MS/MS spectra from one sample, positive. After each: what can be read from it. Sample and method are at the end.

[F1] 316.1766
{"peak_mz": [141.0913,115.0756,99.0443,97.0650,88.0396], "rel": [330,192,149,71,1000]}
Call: Ranked ion formulas (unconfirmed): C15H26NO6+, score 0.67. Under C15H26NO6+: assigned ions: 141.0913 C8H13O2+, 115.0756 C6H11O2+, 99.0443 C5H7O2+, 97.0650 C6H9O+, 88.0396 C3H6NO2+. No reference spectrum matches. Elutes at 3.6 min.

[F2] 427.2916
{"peak_mz": [427.2957,215.1646,201.1484,195.1233,187.1329,177.1129,157.1225,155.1068,151.0966,147.1016,143.1068,141.0910,133.0861,131.0706,129.0914,127.1119,125.0964,123.0805,117.0912,113.0598,109.0649,107.0704,103.0754,101.0600,99.0806,99.0443,97.0649,95.0493,93.0700,89.0599,87.0443,85.0650,83.0858,83.0494,81.0702,79.0546], "rel": [46,32,37,54,81,60,154,62,57,44,195,96,372,34,73,113,62,32,48,38,50,57,224,94,866,73,84,40,33,1000,216,334,106,54,318,40], "assignment": ["C20H43O9+ (precursor)","","","C8H19O5+","C10H19O3+","C8H17O4+","C9H17O2+","C9H15O2+","C6H15O4+","C7H15O3+","C8H15O2+","C8H13O2+","C6H13O3+","","C7H13O2+","C8H15O+","C8H13O+","","C6H13O2+","","C7H9O+","C4H11O3+","C5H11O2+","C5H9O2+","C6H11O+","C5H7O2+","C6H9O+","","","C4H9O2+","C4H7O2+","C5H9O+","C6H11+","C5H7O+","C6H9+","C6H7+"]}
Call: Likely formula C20H42O9 ([M+H]+, ion C20H43O9+). This scan alone may not settle the call. Confidence 0.83. Elutes at 3.4 min.

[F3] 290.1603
{"peak_mz": [272.1679,272.1320,249.1463,248.1719,232.1420,161.0970,119.0849,115.0756,105.0696,97.0650,95.0859,93.0701], "rel": [184,102,423,106,123,115,115,1000,96,195,158,119], "assignment": ["","","","","","C11H13O+","C9H11+","C6H11O2+","C8H9+","C6H9O+","C7H11+","C7H9+"]}
Call: Ion formula probably C13H24NO6+. This scan alone may not settle the call. Confidence 0.78. Elutes at 3.5 min.

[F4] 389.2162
{"peak_mz": [389.2163,317.1936,299.1833,269.1712,257.1866,239.1758,225.1462,213.1965,213.1242,211.1298,167.0704,143.1181,141.0912,126.0916,115.0755,109.0649,100.1122,99.0443,97.0649,83.0857], "rel": [1000,23,41,14,24,30,8,8,9,8,7,132,10,12,134,6,21,8,21,8], "assignment": ["C15H29N6O6+ (precursor)","C12H25N6O4+","C12H23N6O3+","C10H25N2O6+","C13H25N2O3+","C13H23N2O2+","C9H17N6O+","C12H25N2O+","C10H17N2O3+","","C9H11O3+","C7H15N2O+","C8H13O2+","C7H12NO+","C6H11O2+","C7H9O+","C6H14N+","C5H7O2+","C6H9O+","C6H11+"]}
Call: Likely formula C15H28N6O6 ([M+H]+, ion C15H29N6O6+). This scan alone may not settle the call. Confidence 0.72. Elutes at 3.4 min.

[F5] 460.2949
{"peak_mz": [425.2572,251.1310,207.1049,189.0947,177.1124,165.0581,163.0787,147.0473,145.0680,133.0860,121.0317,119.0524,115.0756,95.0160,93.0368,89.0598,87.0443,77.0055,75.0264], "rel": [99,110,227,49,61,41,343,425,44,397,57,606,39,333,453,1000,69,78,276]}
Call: Fragments with one fitting formula: 133.0860 C6H13O3+, 89.0598 C4H9O2+, 87.0443 C4H7O2+. No formula scored well. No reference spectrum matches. Elutes at 3.5 min.

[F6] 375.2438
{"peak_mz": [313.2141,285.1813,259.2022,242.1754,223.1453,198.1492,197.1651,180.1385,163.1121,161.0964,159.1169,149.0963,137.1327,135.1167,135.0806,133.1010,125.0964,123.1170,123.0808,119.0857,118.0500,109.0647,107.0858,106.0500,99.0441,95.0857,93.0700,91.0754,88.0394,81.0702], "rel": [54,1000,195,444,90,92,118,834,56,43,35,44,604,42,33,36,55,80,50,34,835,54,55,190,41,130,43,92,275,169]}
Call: Fragments with one fitting formula: 163.1121 C11H15O+, 137.1327 C10H17+, 125.0964 C8H13O+, 123.1170 C9H15+, 123.0808 C8H11O+, 118.0500 C4H8NO3+, 109.0647 C7H9O+, 107.0858 C8H11+, 106.0500 C3H8NO3+, 95.0857 C7H11+, 91.0754 C4H11O2+, 88.0394 C3H6NO2+, 81.0702 C6H9+. No formula scored well. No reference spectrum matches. Elutes at 3.6 min.

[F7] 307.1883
{"peak_mz": [307.1892,289.1802,271.1686,221.1172,189.1276,181.0498,179.1068,173.0963,165.0913,163.1117,161.0960,159.1167,151.0754,149.0964,145.1013,137.0960,135.0806,133.1014,125.0964,125.0599,123.0805,121.1013,121.0650,119.0857,115.0756,111.0804,109.1011,109.0649,107.0858,105.0700,99.0441,97.0649,95.0856,95.0493,93.0700,81.0701], "rel": [1000,222,84,80,74,85,87,82,80,164,139,85,88,150,132,110,147,106,95,73,156,98,157,120,175,75,79,200,138,94,234,109,127,117,125,125], "assignment": ["C16H28NaO4+ (precursor)","","","","C13H17O+","","C11H15O2+","","C10H13O2+","C11H15O+","C11H13O+","C12H15+","C9H11O2+","C10H13O+","C11H13+","C9H13O+","C9H11O+","C10H13+","C8H13O+","C7H9O2+","C8H11O+","C9H13+","C8H9O+","C9H11+","C6H11O2+","C7H11O+","C8H13+","C7H9O+","C8H11+","C8H9+","C5H7O2+","C6H9O+","C7H11+","C6H7O+","C7H9+","C6H9+"]}
Call: Ion formula probably C16H28NaO4+. The call may need more than this one scan. Confidence 0.57. Elutes at 3.5 min.

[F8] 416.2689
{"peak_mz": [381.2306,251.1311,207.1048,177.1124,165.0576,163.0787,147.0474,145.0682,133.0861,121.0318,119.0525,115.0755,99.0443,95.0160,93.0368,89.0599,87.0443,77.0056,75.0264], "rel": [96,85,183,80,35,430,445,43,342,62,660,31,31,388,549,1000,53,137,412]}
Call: Fragments with one fitting formula: 133.0861 C6H13O3+, 89.0599 C4H9O2+, 87.0443 C4H7O2+. No formula scored well. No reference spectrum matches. Elutes at 3.4 min.

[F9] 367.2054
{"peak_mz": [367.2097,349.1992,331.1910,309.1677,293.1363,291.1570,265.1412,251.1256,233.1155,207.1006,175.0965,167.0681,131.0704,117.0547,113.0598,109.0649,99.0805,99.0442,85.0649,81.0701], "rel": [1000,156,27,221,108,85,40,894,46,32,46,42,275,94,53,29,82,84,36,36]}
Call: Fragments with one fitting formula: 131.0704 C6H11O3+, 117.0547 C5H9O3+, 113.0598 C6H9O2+, 99.0805 C6H11O+, 99.0442 C5H7O2+. No formula scored well. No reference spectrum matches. Elutes at 3.4 min.

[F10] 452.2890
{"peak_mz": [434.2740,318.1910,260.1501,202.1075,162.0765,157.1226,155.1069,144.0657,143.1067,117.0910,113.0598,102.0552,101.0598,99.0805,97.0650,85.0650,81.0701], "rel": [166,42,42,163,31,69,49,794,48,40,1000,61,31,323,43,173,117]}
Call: Fragments with one fitting formula: 157.1226 C9H17O2+, 144.0657 C6H10NO3+, 113.0598 C6H9O2+, 102.0552 C4H8NO2+, 99.0805 C6H11O+, 85.0650 C5H9O+, 81.0701 C6H9+. No formula scored well. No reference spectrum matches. Elutes at 3.5 min.

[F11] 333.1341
{"peak_mz": [333.1295,315.1970,297.1851,288.0997,287.1636,287.0805,275.1248,241.1590,205.1226,189.1269,187.1119,175.1119,171.0662,167.0705,165.0913,163.1118,161.0961,157.1015,149.0963,147.1171,145.1013,137.0600,135.0803,133.1015,125.0598,123.0807,121.0652,119.0858,111.0809,109.0650,107.0855,105.0700,99.0442,95.0856,93.0701,85.0650], "rel": [293,209,164,236,247,258,186,314,174,184,144,156,220,1000,151,157,144,189,281,146,216,746,250,180,171,225,270,207,181,324,213,178,298,184,229,169], "assignment": ["","","","C16H16O5+•","","","","","C13H17O2+","C13H17O+","C13H15O+","C12H15O+","C8H11O4+","C9H11O3+","C10H13O2+","C11H15O+","C11H13O+","C12H13+","C10H13O+","C11H15+","C11H13+","C8H9O2+","C9H11O+","C10H13+","C7H9O2+","C8H11O+","C8H9O+","C9H11+","C7H11O+","C7H9O+","C8H11+","C8H9+","C5H7O2+","C7H11+","C7H9+","C5H9O+"]}
Call: Ion formula probably C18H21O6+. Confidence 0.57. Elutes at 3.5 min.

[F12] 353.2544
{"peak_mz": [353.2538,233.1752,219.1595,215.1646,175.1332,161.1177,157.1225,155.1069,143.1068,141.0911,129.0912,127.1119,117.0911,115.0755,113.0596,103.0755,101.0599,99.0806,97.0649,87.0442,85.0650,83.0858,81.0702,79.0545], "rel": [144,36,30,51,60,30,181,82,259,34,59,33,127,48,34,165,63,1000,83,59,445,100,350,40], "assignment": ["C17H37O7+ (precursor)","","","","C9H19O3+","","C9H17O2+","C9H15O2+","C8H15O2+","","C7H13O2+","","C6H13O2+","C6H11O2+","","C5H11O2+","C5H9O2+","C6H11O+","C6H9O+","C4H7O2+","C5H9O+","C6H11+","C6H9+","C6H7+"]}
Call: Likely formula C17H36O7 ([M+H]+, ion C17H37O7+). Likely class: Organooxygen compounds. This scan alone may not settle the call. Confidence 0.85. Elutes at 3.5 min.
Ranked candidates for C17H36O7 [M+H]+: 0.05 CC(O)COC(C)COC(C)COC(C)COC(C)COCCO (in silico) | 0.05 CC(CO)OCC(C)OCC(C)OCC(C)OCC(C)OCCO (in silico) | 0.90 none of these

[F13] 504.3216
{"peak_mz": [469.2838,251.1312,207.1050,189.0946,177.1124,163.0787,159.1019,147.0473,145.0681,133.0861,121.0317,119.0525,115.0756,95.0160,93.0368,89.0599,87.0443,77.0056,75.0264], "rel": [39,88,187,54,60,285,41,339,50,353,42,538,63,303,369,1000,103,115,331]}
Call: Fragments with one fitting formula: 133.0861 C6H13O3+, 115.0756 C6H11O2+, 89.0599 C4H9O2+, 87.0443 C4H7O2+. No formula scored well. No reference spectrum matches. Elutes at 3.5 min.

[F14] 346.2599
{"peak_mz": [329.1970,314.1108,296.1006,293.2118,293.1748,275.2014,274.1713,273.1675,193.1591,192.0727,191.0704,171.1168,167.1067,149.0965,147.1171,143.1067,137.0963,135.0805,133.1013,130.1224,129.0548,128.0708,127.0754,125.0959,123.0806,111.0441,109.0649,107.0856,105.0700,100.0758,99.0443,97.0649,95.0858,93.0701,83.0493,81.0701], "rel": [226,1000,265,203,379,194,944,194,170,334,229,181,254,269,263,310,180,178,194,332,177,588,428,257,178,247,221,231,206,350,645,200,247,232,197,199], "assignment": ["","","","C18H29O3+","","C18H27O2+","","","","","","C13H15+","C10H15O2+","C10H13O+","C11H15+","C8H15O2+","C9H13O+","C9H11O+","C10H13+","","C6H9O3+","","C7H11O2+","C8H13O+","C8H11O+","C6H7O2+","C7H9O+","C8H11+","C8H9+","","C5H7O2+","C6H9O+","C7H11+","C7H9+","C5H7O+","C6H9+"]}
Call: Ion formula probably C18H36NO5+. Confidence 0.78. Elutes at 3.4 min.

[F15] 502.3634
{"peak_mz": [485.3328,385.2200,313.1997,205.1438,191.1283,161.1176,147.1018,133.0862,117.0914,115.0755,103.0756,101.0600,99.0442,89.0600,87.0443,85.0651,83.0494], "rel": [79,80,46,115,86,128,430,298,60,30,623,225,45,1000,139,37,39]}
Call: Fragments with one fitting formula: 161.1176 C8H17O3+, 147.1018 C7H15O3+, 133.0862 C6H13O3+, 117.0914 C6H13O2+, 103.0756 C5H11O2+, 101.0600 C5H9O2+, 89.0600 C4H9O2+, 87.0443 C4H7O2+. No formula scored well. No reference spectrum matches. Elutes at 3.6 min.

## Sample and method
Source given for the study: Homo sapiens
Instrument: Q Exactive
Sample: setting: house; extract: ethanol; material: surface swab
Study: Homechem LCMS data
Repository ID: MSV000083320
